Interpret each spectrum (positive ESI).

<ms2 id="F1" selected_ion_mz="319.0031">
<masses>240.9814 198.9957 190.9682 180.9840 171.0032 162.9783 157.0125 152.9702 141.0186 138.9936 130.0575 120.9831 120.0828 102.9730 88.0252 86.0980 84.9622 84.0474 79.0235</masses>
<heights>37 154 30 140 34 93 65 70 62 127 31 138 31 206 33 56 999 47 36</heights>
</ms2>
Likely inorganic or metal-containing ion. This scan alone may not settle the call. Retention time: 56 s.

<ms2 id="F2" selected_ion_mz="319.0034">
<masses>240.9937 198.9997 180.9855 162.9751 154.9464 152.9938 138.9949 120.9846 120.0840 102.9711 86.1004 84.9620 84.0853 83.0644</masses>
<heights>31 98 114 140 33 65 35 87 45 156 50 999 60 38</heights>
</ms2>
Likely inorganic or metal-containing ion. Retention time: 57 s.

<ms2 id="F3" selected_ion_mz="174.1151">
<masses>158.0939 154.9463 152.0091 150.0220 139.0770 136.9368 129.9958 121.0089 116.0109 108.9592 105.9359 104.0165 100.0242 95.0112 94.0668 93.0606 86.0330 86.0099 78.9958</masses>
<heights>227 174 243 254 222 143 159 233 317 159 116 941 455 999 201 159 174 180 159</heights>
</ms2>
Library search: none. Formula: undetermined. Neutral losses: H2O + NH3 to 139.0770. Retention time: 69 s.

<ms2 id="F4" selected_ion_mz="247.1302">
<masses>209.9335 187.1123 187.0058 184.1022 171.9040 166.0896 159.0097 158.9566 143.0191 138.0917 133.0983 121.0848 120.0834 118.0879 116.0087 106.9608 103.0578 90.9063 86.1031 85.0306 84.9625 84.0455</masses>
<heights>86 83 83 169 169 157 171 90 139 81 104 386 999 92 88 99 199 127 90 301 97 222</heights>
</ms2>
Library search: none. Formula: undetermined. Retention time: 69 s.

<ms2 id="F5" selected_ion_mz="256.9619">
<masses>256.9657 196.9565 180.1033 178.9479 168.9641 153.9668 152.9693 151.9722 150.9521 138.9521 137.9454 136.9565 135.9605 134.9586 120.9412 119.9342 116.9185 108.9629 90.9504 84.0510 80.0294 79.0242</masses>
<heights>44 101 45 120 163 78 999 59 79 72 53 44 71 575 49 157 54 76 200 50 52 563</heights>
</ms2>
Likely inorganic or metal-containing ion. Retention time: 71 s.

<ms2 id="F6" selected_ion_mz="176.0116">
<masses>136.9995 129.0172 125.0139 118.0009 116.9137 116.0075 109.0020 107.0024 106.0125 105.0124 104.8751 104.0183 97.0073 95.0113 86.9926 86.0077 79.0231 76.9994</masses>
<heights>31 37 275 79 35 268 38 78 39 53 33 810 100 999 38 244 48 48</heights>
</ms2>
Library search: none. Candidate ion formulas, none certain: C4H6N3O3S+ 0.10. Retention time: 71 s.

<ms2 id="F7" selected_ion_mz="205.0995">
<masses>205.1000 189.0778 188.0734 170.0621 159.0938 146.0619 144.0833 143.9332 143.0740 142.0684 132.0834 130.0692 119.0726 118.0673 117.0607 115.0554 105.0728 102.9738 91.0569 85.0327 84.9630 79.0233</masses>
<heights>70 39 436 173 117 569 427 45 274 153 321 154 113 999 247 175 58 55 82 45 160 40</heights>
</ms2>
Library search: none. Candidate ion formulas, none certain: C8H17N2O2S+ 0.66. Top candidate: [M+H]+ of C8H16N2O2S. If C8H17N2O2S+: main product ions: 188.0734 C8H14NO2S+, 170.0621 C8H12NOS+, 159.0938 C7H15N2S+, 146.0619 C6H12NOS+, 144.0833 C7H14NS+, 142.0684 C7H12NS+, 132.0834 C6H14NS+, 130.0692 C6H12NS+, 118.0673 C5H12NS+, 105.0728 C5H13S+, 91.0569 C4H11S+, 79.0233 C2H7OS+. Neutral losses: NH3 to 188.0734, H2O + NH3 to 170.0621, CH2O2 to 159.0938, C2H5NO2 to 130.0692. Retention time: 72 s.

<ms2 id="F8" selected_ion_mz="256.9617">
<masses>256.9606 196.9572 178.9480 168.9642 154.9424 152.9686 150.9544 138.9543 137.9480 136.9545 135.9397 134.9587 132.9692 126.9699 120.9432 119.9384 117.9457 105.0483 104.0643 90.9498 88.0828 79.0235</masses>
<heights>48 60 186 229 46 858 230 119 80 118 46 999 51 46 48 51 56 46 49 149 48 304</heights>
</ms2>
Likely inorganic or metal-containing ion. Retention time: 72 s.

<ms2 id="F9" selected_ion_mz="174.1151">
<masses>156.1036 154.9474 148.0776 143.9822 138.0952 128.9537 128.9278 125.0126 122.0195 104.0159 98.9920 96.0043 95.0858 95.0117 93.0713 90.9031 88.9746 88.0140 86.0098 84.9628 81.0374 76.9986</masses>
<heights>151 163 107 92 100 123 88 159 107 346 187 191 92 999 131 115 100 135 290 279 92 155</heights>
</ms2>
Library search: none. Formula: undetermined. Neutral losses: H2O to 156.1036. Retention time: 73 s.

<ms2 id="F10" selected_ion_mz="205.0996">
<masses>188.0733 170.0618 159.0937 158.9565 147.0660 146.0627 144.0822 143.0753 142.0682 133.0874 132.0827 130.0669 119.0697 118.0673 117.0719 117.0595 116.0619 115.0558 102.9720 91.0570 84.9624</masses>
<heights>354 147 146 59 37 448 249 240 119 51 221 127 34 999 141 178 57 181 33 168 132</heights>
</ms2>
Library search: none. Candidate ion formulas, none certain: C8H17N2O2S+ 0.18. Neutral losses: NH3 to 188.0733, H2O + NH3 to 170.0618, CH2O2 to 159.0937, C2H5NO2 to 130.0669. Retention time: 74 s.

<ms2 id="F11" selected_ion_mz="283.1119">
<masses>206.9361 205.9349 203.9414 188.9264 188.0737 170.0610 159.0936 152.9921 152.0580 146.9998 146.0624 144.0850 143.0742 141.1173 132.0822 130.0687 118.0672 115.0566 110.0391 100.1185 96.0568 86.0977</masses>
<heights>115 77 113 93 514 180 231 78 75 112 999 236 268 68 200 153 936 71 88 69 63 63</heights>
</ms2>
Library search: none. Candidate ion formulas, none certain: C13H19N2O3S+ 0.26. Retention time: 74 s.

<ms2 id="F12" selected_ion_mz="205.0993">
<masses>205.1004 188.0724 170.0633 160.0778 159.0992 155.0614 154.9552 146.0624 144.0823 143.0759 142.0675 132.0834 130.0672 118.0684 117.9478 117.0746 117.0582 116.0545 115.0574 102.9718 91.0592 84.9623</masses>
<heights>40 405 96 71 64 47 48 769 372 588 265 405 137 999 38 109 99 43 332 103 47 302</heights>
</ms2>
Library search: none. Candidate ion formulas, none certain: C8H17N2O2S+ 0.62. Top candidate: [M+H]+ of C8H16N2O2S. If C8H17N2O2S+: assigned ions: 188.0724 C8H14NO2S+, 170.0633 C8H12NOS+, 160.0778 C7H14NOS+, 146.0624 C6H12NOS+, 142.0675 C7H12NS+, 132.0834 C6H14NS+, 130.0672 C6H12NS+, 118.0684 C5H12NS+, 117.0746 C6H13S+, 116.0545 C5H10NS+, 115.0574 C6H11S+, 91.0592 C4H11S+. Neutral losses: NH3 to 188.0724, C2H5NO2 to 130.0672. Retention time: 75 s.

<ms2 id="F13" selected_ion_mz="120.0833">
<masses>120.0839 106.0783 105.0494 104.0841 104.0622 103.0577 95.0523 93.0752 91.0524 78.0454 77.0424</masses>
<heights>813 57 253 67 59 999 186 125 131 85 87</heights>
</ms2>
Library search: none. Candidate ion formulas, none certain: C5H14NS+ 0.30. Neutral losses: NH3 to 103.0577. Retention time: 76 s.

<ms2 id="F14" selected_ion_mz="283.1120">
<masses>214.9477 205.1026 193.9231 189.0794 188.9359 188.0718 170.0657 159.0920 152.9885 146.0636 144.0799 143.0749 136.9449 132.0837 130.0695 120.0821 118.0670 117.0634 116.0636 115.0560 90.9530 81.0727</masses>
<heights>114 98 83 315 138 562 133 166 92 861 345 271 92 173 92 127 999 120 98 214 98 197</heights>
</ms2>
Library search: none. Candidate ion formulas, none certain: C13H19N2O3S+ 0.28. Retention time: 77 s.

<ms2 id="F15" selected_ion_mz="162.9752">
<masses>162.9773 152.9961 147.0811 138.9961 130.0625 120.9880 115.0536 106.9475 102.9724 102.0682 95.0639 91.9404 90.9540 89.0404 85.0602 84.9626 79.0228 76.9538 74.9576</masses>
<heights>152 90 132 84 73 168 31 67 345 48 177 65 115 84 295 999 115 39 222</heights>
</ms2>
Likely inorganic or metal-containing ion. This scan alone may not settle the call. Retention time: 79 s.

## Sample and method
Acquired on: maXis
Method: aqueous extract
Run type: pooled QC
Study: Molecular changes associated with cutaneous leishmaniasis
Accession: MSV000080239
